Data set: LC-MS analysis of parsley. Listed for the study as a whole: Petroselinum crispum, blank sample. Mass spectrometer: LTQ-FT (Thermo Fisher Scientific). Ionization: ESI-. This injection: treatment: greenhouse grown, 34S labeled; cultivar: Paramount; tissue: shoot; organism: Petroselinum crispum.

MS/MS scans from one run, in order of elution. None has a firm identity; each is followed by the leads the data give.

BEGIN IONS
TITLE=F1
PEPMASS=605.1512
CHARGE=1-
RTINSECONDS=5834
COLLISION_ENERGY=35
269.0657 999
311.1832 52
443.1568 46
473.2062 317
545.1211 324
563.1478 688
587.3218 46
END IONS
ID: Best ion formula, uncertain: C28H29O15-. Some main peaks are unassigned, so the spectrum may be mixed.

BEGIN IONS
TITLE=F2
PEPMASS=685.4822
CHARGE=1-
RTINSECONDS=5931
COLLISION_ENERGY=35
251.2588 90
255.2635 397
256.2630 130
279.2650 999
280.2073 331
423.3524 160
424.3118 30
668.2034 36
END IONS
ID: Best ion formula, uncertain: C38H70O8P-. This scan alone may not settle the call. Some main peaks are unassigned, so the spectrum may be mixed.

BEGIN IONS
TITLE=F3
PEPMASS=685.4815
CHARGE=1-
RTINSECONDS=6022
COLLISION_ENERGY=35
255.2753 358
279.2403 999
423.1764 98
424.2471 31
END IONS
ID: The ion is C38H70O8P-. This scan alone may not settle the call. Some main peaks are unassigned, so the spectrum may be mixed.

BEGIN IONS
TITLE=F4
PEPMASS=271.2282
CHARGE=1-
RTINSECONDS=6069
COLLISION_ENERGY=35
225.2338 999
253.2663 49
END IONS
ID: The ion is C16H31O3-. This scan alone may not settle the call. Some main peaks are unassigned, so the spectrum may be mixed.

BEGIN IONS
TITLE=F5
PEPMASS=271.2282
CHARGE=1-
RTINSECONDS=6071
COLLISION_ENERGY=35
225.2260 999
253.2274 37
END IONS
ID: The ion is C16H31O3-. This scan alone may not settle the call.

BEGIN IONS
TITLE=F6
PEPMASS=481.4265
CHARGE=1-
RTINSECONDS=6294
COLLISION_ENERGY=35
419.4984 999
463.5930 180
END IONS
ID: Best ion formula, uncertain: C30H57O4-. This scan alone may not settle the call. Some main peaks are unassigned, so the spectrum may be mixed.

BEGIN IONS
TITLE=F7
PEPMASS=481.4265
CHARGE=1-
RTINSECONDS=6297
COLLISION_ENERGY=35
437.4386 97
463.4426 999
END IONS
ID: Best ion formula, uncertain: C30H57O4-. Some main peaks are unassigned, so the spectrum may be mixed.

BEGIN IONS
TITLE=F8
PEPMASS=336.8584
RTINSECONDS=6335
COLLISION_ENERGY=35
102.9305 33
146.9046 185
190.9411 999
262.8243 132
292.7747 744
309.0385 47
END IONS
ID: Reads as inorganic or metal-containing ion. (p = 0.65)
